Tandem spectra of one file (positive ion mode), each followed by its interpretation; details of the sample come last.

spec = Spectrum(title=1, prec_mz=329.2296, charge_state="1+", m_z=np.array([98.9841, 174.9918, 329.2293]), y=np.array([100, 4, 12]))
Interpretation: Composition C16H34NaO5+; not identified further. Another ion of the same compound would help confirm this.

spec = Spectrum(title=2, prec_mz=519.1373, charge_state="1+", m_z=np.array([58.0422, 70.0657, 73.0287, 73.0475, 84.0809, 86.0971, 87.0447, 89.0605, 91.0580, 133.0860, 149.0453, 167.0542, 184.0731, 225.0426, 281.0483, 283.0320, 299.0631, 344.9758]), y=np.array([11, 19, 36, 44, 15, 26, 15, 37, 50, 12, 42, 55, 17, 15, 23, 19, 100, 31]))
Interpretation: By mass alone: 149.0453 C5H9O5+, 133.0860 C6H13O3+, 89.0605 C4H9O2+, 87.0447 C4H7O2+, 86.0971 C5H12N+, 84.0809 C5H10N+, 73.0287 C3H5O2+, 70.0657 C4H8N+. Possible markers: 89.0605 (polyethylene glycol unit), 84.0809 (lysine or pipecolate immonium), 70.0657 (proline immonium). No formula scored well. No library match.

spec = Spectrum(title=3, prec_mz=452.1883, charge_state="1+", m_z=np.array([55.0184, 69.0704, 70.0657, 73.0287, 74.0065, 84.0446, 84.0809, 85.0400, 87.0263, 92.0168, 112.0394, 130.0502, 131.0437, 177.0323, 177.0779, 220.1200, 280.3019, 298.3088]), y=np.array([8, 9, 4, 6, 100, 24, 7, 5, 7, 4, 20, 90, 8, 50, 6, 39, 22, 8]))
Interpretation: By mass alone: 130.0502 C5H8NO3+, 112.0394 C5H6NO2+, 84.0809 C5H10N+, 84.0446 C4H6NO+, 73.0287 C3H5O2+, 69.0704 C5H9+, 55.0184 C3H3O+. Possible markers: 84.0446 (glutamate or glutamine fragment). No formula scored well. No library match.

spec = Spectrum(title=4, prec_mz=558.2305, charge_state="1+", m_z=np.array([73.0288, 84.0447, 87.0265, 89.0600, 99.0265, 115.0209, 123.1172, 127.0205, 129.0373, 130.0502, 135.1167, 157.1015, 177.0325, 199.1465, 223.1520, 231.0421, 233.1373, 251.1459]), y=np.array([7, 8, 98, 7, 6, 9, 19, 19, 10, 13, 7, 6, 18, 9, 41, 19, 25, 100]), ion=["C3H5O2+", "C4H6NO+", "C4H7S+", "", "C5H7S+", "C5H7OS+", "C9H15+", "C4H5N3S+•", "C6H9OS+", "C5H8NO3+", "C10H15+", "C12H13+", "", "", "C14H23S+", "", "C15H21S+", "C13H21N3S+•"])
Interpretation: Tentative composition C25H40N3O7S2+. A better scan would help confirm this.

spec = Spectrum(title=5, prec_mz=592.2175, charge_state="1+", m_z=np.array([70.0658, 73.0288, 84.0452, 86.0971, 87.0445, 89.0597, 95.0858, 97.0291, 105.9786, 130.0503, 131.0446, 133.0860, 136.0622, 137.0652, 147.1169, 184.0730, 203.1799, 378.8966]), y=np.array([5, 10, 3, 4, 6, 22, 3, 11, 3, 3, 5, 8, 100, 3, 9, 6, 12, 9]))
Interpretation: By mass alone: 147.1169 C11H15+, 136.0622 C5H6N5+, 97.0291 C5H5O2+, 89.0597 C4H9O2+, 87.0445 C4H7O2+, 73.0288 C3H5O2+. Possible markers: 136.0622 (protonated adenine), 89.0597 (polyethylene glycol unit). No formula scored well. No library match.

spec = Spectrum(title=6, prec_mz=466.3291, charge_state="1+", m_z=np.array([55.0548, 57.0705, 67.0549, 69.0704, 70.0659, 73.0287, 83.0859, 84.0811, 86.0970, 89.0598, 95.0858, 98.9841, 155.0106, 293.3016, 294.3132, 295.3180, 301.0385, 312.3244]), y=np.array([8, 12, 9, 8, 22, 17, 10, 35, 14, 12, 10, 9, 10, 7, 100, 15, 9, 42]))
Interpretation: Composition C23H49NO6P+; not identified further.

spec = Spectrum(title=7, prec_mz=464.3145, charge_state="1+", m_z=np.array([58.0659, 67.0549, 69.0704, 70.0657, 73.0294, 81.0704, 83.0867, 84.0817, 86.0970, 89.0598, 95.0858, 109.1017, 133.0646, 149.0593, 292.3006, 293.3016, 301.0385, 310.3066]), y=np.array([10, 14, 10, 20, 11, 16, 11, 21, 15, 9, 14, 9, 11, 10, 100, 12, 10, 45]), ion=["C3H8N+", "C5H7+", "C5H9+", "C4H8N+", "C3H5O2+", "C6H9+", "C6H11+", "C5H10N+", "C5H12N+", "", "C7H11+", "C8H13+", "C9H9O+", "", "C20H38N+ (loss of C3H9O6P)", "", "", ""])
Interpretation: Likely the lipid LPE O-18:2 (C23H46NO6P, [M+H]+).

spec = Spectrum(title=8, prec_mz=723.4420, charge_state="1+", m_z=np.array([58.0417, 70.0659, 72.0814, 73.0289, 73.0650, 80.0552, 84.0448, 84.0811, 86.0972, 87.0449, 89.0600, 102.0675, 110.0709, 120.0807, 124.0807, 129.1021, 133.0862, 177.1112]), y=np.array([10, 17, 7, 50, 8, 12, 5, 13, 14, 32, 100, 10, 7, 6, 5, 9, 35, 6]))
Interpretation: By mass alone: 133.0862 C6H13O3+, 120.0807 C8H10N+, 89.0600 C4H9O2+, 87.0449 C4H7O2+, 86.0972 C5H12N+, 84.0811 C5H10N+, 84.0448 C4H6NO+, 73.0650 C4H9O+, 73.0289 C3H5O2+, 72.0814 C4H10N+, 70.0659 C4H8N+. Possible markers: 133.0862 (polyethylene glycol unit), 89.0600 (polyethylene glycol unit), 70.0659 (proline immonium). Ranked ion formulas (unconfirmed): C38H63N2O11+ 0.24. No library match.

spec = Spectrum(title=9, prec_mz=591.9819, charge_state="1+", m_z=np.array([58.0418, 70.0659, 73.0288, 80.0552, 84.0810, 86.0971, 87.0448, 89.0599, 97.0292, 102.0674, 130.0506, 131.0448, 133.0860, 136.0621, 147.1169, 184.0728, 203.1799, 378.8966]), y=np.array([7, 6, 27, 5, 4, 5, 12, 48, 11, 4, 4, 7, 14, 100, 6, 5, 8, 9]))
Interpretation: By mass alone: 147.1169 C11H15+, 136.0621 C5H6N5+, 97.0292 C5H5O2+, 89.0599 C4H9O2+, 87.0448 C4H7O2+, 86.0971 C5H12N+, 73.0288 C3H5O2+, 70.0659 C4H8N+. Possible markers: 136.0621 (protonated adenine), 89.0599 (polyethylene glycol unit). No formula scored well. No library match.

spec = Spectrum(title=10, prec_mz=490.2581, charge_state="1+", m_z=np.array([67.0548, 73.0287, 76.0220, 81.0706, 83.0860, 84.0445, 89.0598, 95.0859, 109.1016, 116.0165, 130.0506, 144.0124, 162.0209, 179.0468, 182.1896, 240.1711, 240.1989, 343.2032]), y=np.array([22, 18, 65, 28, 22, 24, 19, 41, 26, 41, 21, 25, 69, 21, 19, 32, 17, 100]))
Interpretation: By mass alone: 130.0506 C5H8NO3+, 109.1016 C8H13+, 95.0859 C7H11+, 89.0598 C4H9O2+, 84.0445 C4H6NO+, 83.0860 C6H11+, 81.0706 C6H9+, 73.0287 C3H5O2+, 67.0548 C5H7+. Possible markers: 89.0598 (polyethylene glycol unit), 84.0445 (glutamate or glutamine fragment). No formula scored well. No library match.

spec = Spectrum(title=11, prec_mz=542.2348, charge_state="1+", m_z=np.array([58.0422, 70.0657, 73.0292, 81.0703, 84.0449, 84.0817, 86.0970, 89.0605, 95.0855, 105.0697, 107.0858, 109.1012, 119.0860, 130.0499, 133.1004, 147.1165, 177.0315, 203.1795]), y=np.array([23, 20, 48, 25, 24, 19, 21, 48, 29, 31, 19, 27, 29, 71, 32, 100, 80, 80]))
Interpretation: By mass alone: 130.0499 C5H8NO3+, 119.0860 C9H11+, 109.1012 C8H13+, 107.0858 C8H11+, 95.0855 C7H11+, 89.0605 C4H9O2+, 86.0970 C5H12N+, 84.0817 C5H10N+, 84.0449 C4H6NO+, 81.0703 C6H9+, 73.0292 C3H5O2+, 70.0657 C4H8N+. Possible markers: 89.0605 (polyethylene glycol unit), 84.0817 (lysine or pipecolate immonium), 84.0449 (glutamate or glutamine fragment). No formula scored well. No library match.

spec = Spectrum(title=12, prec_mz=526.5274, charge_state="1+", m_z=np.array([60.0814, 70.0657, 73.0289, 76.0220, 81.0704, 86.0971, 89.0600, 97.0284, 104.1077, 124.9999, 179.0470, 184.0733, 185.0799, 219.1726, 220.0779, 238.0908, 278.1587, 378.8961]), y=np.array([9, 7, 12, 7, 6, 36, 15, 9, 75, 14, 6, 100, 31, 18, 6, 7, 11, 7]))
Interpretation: By mass alone: 104.1077 C5H14NO+, 97.0284 C5H5O2+, 89.0600 C4H9O2+, 86.0971 C5H12N+, 81.0704 C6H9+, 73.0289 C3H5O2+, 70.0657 C4H8N+, 60.0814 C3H10N+. Possible markers: 104.1077 (choline). No formula scored well. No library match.

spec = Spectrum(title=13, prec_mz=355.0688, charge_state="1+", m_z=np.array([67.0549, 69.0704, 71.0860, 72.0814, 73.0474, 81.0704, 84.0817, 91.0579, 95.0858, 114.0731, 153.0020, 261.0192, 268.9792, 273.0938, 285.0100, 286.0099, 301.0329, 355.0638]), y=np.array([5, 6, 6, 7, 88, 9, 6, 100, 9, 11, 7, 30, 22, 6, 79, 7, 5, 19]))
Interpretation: Reads as siloxane background ion.

spec = Spectrum(title=14, prec_mz=344.2615, charge_state="1+", m_z=np.array([55.0548, 57.0706, 58.9956, 67.0551, 69.0704, 76.0221, 81.0706, 83.0860, 86.9898, 87.0268, 95.0860, 97.1013, 101.0422, 109.1017, 116.0526, 240.2672, 298.2544, 344.2621]), y=np.array([46, 32, 27, 46, 80, 44, 60, 64, 21, 58, 86, 37, 26, 43, 21, 100, 58, 80]), ion=["C4H7+", "C4H9+", "C2H3S+", "C5H7+", "C5H9+", "C2H6NS+", "C6H9+", "C6H11+", "C3H3OS+", "C4H7S+", "C7H11+", "C7H13+", "C5H9S+", "C8H13+", "C5H10NS+", "", "", "C19H38NO2S+ precursor"])
Interpretation: C19H38NO2S+; most likely C19H37NO2S as [M+H]+. No structure assigned.
Possible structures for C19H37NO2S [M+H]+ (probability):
CCCCCCCCCCCCCCCC1NC(C(=O)O)CS1 (in silico): 0.21
not listed: 0.79

spec = Spectrum(title=15, prec_mz=333.2632, charge_state="1+", m_z=np.array([55.0548, 57.0706, 67.0549, 69.0705, 71.0860, 81.0703, 83.0859, 89.0599, 91.0551, 95.0858, 97.1020, 98.9841, 109.1017, 133.0859, 195.1205, 250.8810, 268.8861, 301.0329]), y=np.array([35, 13, 12, 31, 6, 17, 72, 100, 5, 22, 23, 46, 16, 24, 8, 8, 15, 8]), ion=["C4H7+", "C4H9+", "C5H7+", "C5H9+", "C5H11+", "C6H9+", "C6H11+", "", "C7H7+", "C7H11+", "C7H13+", "", "C8H13+", "", "", "", "", ""])
Interpretation: C18H37O5+; most likely C18H36O5 as [M+H]+. No structure assigned.
Possible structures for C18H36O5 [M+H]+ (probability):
C=CCCCCCCCCOCCOCCOCCOCCO (in silico): 0.10
not listed: 0.90

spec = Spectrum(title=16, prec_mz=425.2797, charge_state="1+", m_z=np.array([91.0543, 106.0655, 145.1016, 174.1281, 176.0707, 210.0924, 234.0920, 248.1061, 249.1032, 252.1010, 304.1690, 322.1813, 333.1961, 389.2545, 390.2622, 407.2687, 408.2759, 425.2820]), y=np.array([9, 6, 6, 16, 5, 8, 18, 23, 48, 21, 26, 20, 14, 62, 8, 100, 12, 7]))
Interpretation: C26H37N2O3+; most likely C26H36N2O3 as [M+H]+. No structure assigned.

spec = Spectrum(title=17, prec_mz=338.3414, charge_state="1+", m_z=np.array([55.0546, 57.0704, 67.0546, 69.0703, 71.0858, 76.0216, 81.0704, 83.0857, 93.0700, 95.0857, 97.1019, 109.1013, 119.0860, 121.1021, 122.0271, 135.1161, 147.0803, 179.0519]), y=np.array([23, 41, 19, 57, 25, 15, 33, 51, 15, 30, 37, 20, 44, 15, 34, 15, 100, 47]), ion=["C4H7+", "C4H9+", "C5H7+", "C5H9+", "C5H11+", "", "C6H9+", "C6H11+", "C7H9+", "C7H11+", "C7H13+", "C8H13+", "C9H11+", "C9H13+", "", "", "", ""])
Interpretation: A weak lead: FA 22:1 amide, C22H43NO, [M+H]+.

spec = Spectrum(title=18, prec_mz=368.3002, charge_state="1+", m_z=np.array([55.0548, 57.0705, 67.0549, 69.0703, 73.0287, 81.0704, 83.0858, 89.0597, 95.0858, 97.1008, 109.1017, 133.0860, 195.1235, 286.1813, 298.1428, 327.0784, 344.9760, 345.9767]), y=np.array([25, 16, 13, 37, 21, 20, 66, 100, 25, 30, 16, 49, 24, 12, 26, 19, 66, 17]), ion=["C4H7+", "C4H9+", "C5H7+", "C5H9+", "C3H5O2+", "C6H9+", "C6H11+", "C4H9O2+", "C7H11+", "C7H13+", "C8H13+", "C6H13O3+", "C8H19O5+ (loss of C10H23NO)", "", "", "", "", ""])
Interpretation: C18H42NO6+; most likely C18H38O6 as [M+NH4]+. No structure assigned.
Possible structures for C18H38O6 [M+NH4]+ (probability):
OCCCCCCCCCCOCCOCCOCCOCCO (in silico): 0.08
1-[2-[2-[2-(2-hydroxyethoxy)ethoxy]ethoxy]ethoxy]decan-2-ol, CCCCCCCCC(O)COCCOCCOCCOCCO: 0.03
not listed: 0.89

spec = Spectrum(title=19, prec_mz=558.2302, charge_state="1+", m_z=np.array([58.0422, 70.0658, 73.0287, 84.0454, 87.0272, 89.0597, 115.0219, 123.1169, 127.0217, 129.0371, 130.0501, 133.0859, 177.0320, 199.1489, 223.1515, 231.0414, 233.1364, 251.1453]), y=np.array([8, 9, 35, 9, 97, 32, 8, 20, 21, 10, 17, 10, 19, 10, 47, 22, 24, 100]), ion=["", "C4H8N+", "C3H5O2+", "C4H6NO+", "C4H7S+", "", "C5H7OS+", "C9H15+", "C6H7OS+", "C6H9OS+", "C5H8NO3+", "", "", "C15H19+", "C14H23S+", "C11H7N2O4+", "C15H21S+", "C13H21N3S+•"])
Interpretation: Tentative composition C25H40N3O7S2+. Class: Carboxylic acids and derivatives. A better scan would help confirm this.

spec = Spectrum(title=20, prec_mz=464.3135, charge_state="1+", m_z=np.array([55.0548, 67.0549, 69.0704, 70.0657, 73.0289, 81.0696, 83.0859, 84.0809, 86.0970, 87.0447, 89.0598, 95.0858, 109.1017, 155.0106, 184.0731, 292.3012, 293.3016, 310.3084]), y=np.array([10, 15, 14, 21, 39, 12, 12, 34, 18, 13, 30, 16, 10, 9, 21, 100, 9, 45]), ion=["C4H7+", "C5H7+", "C5H9+", "C4H8N+", "C3H5O2+", "C6H9+", "C6H11+", "C5H10N+", "C5H12N+", "C4H7O2+", "", "C7H11+", "C8H13+", "C3H8O5P+", "C5H15NO4P+", "C20H38N+ (loss of C3H9O6P)", "", ""])
Interpretation: A weak lead: LPE O-18:2, C23H46NO6P, [M+H]+.

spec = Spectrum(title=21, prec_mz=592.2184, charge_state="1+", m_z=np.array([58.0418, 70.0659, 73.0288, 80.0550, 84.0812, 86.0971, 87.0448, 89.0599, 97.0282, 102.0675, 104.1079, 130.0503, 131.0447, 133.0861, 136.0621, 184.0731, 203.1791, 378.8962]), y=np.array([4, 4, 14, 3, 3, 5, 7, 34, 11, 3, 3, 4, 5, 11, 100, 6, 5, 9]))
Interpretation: By mass alone: 136.0621 C5H6N5+, 133.0861 C6H13O3+, 89.0599 C4H9O2+, 87.0448 C4H7O2+, 73.0288 C3H5O2+. Possible markers: 136.0621 (protonated adenine), 89.0599 (polyethylene glycol unit). No formula scored well. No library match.

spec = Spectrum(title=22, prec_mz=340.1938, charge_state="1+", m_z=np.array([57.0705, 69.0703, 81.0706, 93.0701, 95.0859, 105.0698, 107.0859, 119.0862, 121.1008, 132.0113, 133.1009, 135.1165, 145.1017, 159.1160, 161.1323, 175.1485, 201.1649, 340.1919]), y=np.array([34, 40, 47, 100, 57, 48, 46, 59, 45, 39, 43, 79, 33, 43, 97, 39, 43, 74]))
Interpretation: By mass alone: 145.1017 C11H13+, 119.0862 C9H11+, 107.0859 C8H11+, 105.0698 C8H9+, 95.0859 C7H11+, 93.0701 C7H9+, 81.0706 C6H9+, 69.0703 C5H9+, 57.0705 C4H9+. No formula scored well. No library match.

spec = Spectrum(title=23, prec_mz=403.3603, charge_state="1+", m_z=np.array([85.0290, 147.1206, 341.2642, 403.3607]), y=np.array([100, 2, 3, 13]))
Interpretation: By mass alone: 85.0290 C4H5O2+. Ranked ion formulas (unconfirmed): C24H51O2S+ 0.22. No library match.

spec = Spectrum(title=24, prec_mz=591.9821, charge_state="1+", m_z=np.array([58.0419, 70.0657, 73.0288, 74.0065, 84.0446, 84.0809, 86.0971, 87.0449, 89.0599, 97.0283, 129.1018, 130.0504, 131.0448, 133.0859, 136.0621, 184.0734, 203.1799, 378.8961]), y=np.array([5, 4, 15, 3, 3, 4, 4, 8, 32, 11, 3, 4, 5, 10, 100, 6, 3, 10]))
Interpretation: By mass alone: 136.0621 C5H6N5+, 89.0599 C4H9O2+, 87.0449 C4H7O2+, 73.0288 C3H5O2+. Possible markers: 136.0621 (protonated adenine), 89.0599 (polyethylene glycol unit). No formula scored well. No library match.

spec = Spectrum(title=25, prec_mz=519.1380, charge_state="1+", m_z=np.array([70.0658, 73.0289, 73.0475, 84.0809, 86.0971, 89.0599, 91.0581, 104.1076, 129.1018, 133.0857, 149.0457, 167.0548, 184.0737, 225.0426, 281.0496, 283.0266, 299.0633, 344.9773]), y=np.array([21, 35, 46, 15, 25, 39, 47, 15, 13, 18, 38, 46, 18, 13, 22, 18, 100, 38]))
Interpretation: By mass alone: 104.1076 C5H14NO+, 89.0599 C4H9O2+, 86.0971 C5H12N+, 84.0809 C5H10N+, 73.0289 C3H5O2+, 70.0658 C4H8N+. Possible markers: 89.0599 (polyethylene glycol unit), 70.0658 (proline immonium). No formula scored well. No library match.

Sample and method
Species named by the depositors: Rattus norvegicus
MS platform: Thermo Q Exactive HF-X Orbitrap
Preparation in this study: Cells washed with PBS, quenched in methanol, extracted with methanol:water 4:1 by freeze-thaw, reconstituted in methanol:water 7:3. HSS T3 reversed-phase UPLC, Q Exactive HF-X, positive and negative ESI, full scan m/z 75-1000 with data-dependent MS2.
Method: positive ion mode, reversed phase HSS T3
Run details: chromatography: Reversed phase; ACQUITY UPLC HSS T3 (100 x 2.1mm,1.8um); material: Rat H9C2 cell line
Study: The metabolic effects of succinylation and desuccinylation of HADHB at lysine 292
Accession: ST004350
